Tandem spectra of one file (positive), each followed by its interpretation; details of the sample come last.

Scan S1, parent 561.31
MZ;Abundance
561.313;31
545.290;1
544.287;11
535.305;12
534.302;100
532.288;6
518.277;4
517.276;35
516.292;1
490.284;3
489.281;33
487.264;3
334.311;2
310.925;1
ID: Formula: undetermined. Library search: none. It comes off at 73 s.

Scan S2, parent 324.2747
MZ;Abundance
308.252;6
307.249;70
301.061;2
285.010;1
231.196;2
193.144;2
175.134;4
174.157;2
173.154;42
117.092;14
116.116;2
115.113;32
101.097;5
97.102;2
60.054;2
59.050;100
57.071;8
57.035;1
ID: Low-mass fragments fit 117.092 C6H13O2+, 115.113 C7H15O+. Formula: undetermined. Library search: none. It comes off at 74 s.

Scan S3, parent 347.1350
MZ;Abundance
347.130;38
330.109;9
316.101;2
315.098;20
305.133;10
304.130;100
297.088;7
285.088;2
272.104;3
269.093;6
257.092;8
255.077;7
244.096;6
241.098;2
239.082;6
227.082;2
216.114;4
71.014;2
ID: Formula: undetermined. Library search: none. It comes off at 89 s.

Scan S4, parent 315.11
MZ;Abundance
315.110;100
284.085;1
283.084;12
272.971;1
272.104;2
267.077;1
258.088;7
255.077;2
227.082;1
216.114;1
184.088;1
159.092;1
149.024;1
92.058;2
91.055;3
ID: Low-mass fragments fit 159.092 C10H11N2+, 91.055 C7H7+. Often a marker: 91.055 (benzyl or tropylium); isomers are possible. Formula: undetermined. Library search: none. It comes off at 91 s.

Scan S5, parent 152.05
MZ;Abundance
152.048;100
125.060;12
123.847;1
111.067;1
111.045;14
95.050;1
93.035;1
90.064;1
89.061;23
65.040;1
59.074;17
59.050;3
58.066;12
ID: Low-mass fragments fit 89.061 C4H9O2+. Often a marker: 89.061 (polyethylene glycol unit); isomers are possible. Formula: undetermined. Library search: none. It comes off at 98 s.

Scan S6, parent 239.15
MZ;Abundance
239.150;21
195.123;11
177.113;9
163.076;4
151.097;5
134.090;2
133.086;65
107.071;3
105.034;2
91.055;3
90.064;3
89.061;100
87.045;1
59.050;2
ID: Low-mass fragments fit 133.086 C6H13O3+, 89.061 C4H9O2+. Often a marker: 133.086 (polyethylene glycol unit), 89.061 (polyethylene glycol unit); isomers are possible. Formula: undetermined. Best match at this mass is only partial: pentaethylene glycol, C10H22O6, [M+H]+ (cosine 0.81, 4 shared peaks). It comes off at 103 s.

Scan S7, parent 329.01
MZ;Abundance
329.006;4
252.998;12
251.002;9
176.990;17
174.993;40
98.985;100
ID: Formula: undetermined. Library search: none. It comes off at 103 s.

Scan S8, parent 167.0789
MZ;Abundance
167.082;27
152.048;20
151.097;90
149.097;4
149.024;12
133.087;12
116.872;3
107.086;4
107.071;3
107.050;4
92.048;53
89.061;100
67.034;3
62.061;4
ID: Low-mass fragments fit 89.061 C4H9O2+. Often a marker: 89.061 (polyethylene glycol unit); isomers are possible. Formula: undetermined. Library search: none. It comes off at 107 s.

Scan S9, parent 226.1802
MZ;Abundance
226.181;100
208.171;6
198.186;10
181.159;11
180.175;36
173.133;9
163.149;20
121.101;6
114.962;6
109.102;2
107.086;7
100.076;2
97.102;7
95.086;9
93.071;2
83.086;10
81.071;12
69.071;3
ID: Low-mass fragments fit 163.149 C12H19+, 121.101 C9H13+, 109.102 C8H13+, 107.086 C8H11+, 100.076 C5H10NO+, 97.102 C7H13+, 95.086 C7H11+, 83.086 C6H11+. Formula: undetermined. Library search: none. It comes off at 124 s.

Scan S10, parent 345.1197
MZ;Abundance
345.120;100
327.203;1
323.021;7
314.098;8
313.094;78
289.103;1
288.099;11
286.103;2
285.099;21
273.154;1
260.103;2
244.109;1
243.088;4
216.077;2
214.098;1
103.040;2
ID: Formula: undetermined. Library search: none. It comes off at 144 s.

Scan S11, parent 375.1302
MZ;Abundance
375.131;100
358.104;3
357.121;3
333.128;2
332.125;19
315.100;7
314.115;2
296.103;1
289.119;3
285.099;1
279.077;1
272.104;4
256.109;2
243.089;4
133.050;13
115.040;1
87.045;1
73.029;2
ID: Low-mass fragments fit 133.050 C5H9O4+, 87.045 C4H7O2+. Formula: undetermined. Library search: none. It comes off at 145 s.

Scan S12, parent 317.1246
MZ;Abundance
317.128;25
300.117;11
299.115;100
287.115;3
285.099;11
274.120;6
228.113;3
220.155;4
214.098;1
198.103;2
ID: Formula: undetermined. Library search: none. It comes off at 146 s.

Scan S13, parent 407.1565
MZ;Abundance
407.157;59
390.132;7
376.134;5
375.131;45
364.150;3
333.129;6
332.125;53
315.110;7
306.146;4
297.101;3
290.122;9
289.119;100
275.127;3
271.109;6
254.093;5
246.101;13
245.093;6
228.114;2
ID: Formula: undetermined. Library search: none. It comes off at 146 s.

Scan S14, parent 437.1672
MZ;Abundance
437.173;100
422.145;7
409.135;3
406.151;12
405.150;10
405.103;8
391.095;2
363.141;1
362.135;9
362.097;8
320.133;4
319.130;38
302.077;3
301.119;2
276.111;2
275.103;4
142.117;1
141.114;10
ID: Low-mass fragments fit 141.114 C6H13N4+. Formula: undetermined. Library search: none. It comes off at 148 s.

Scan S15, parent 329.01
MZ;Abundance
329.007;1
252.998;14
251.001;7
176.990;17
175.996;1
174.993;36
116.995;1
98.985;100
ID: Formula: undetermined. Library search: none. It comes off at 174 s.

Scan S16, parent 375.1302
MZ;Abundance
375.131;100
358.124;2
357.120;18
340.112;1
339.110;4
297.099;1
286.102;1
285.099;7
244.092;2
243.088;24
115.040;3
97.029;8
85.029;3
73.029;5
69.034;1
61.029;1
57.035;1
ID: Low-mass fragments fit 115.040 C5H7O3+, 97.029 C5H5O2+, 85.029 C4H5O2+. Formula: undetermined. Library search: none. It comes off at 188 s.

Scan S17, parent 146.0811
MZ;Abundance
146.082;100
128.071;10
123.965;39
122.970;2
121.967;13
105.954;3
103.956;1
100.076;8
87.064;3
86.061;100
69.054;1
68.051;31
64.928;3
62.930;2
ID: Low-mass fragments fit 128.071 C6H10NO2+, 100.076 C5H10NO+, 86.061 C4H8NO+. Formula: undetermined. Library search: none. It comes off at 263 s.

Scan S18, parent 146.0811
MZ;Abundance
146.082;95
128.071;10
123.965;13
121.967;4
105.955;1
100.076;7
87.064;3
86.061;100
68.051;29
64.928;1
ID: Low-mass fragments fit 128.071 C6H10NO2+, 100.076 C5H10NO+, 86.061 C4H8NO+. Formula: undetermined. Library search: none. It comes off at 284 s.

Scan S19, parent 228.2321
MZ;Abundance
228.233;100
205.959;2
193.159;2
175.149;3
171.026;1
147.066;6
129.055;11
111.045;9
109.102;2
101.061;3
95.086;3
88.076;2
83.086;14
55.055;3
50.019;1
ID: Low-mass fragments fit 88.076 C4H10NO+, 83.086 C6H11+. Formula: undetermined. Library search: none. It comes off at 287 s.

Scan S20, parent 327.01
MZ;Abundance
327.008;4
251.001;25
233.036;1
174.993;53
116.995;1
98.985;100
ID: Formula: undetermined. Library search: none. It comes off at 295 s.

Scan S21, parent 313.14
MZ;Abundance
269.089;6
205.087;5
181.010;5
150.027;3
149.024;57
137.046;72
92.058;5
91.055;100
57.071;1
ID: Low-mass fragments fit 137.046 C5H5N4O+, 91.055 C7H7+. Often a marker: 91.055 (benzyl or tropylium); isomers are possible. Formula: undetermined. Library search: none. It comes off at 410 s.

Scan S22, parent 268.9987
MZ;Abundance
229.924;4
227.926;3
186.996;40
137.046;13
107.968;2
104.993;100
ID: Likely salt cluster ion: C6H9O6Na4+. (p = 0.97). It comes off at 441 s.

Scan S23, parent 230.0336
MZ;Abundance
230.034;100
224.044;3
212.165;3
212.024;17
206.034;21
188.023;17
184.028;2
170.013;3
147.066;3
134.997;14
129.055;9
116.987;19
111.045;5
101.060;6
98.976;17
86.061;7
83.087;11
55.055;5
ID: Likely metal adduct ion. (p = 0.51). It comes off at 647 s.

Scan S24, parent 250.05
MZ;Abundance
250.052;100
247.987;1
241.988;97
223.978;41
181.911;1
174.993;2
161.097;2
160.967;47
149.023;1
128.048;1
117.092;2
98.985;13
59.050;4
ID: Likely inorganic or metal-containing ion. (p = 0.80). It comes off at 648 s.

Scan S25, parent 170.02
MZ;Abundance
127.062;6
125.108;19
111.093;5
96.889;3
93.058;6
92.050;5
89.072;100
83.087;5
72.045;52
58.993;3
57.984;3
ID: Formula: undetermined. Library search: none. It comes off at 649 s.

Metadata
Instrument: Q Exactive
Preparation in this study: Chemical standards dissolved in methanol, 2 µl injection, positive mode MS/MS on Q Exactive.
Extract: methanol
Method: positive mode MS/MS, Q Exactive, 2 µl injection
Run type: standard
Material: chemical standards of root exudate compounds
Title: Library of exudate compounds
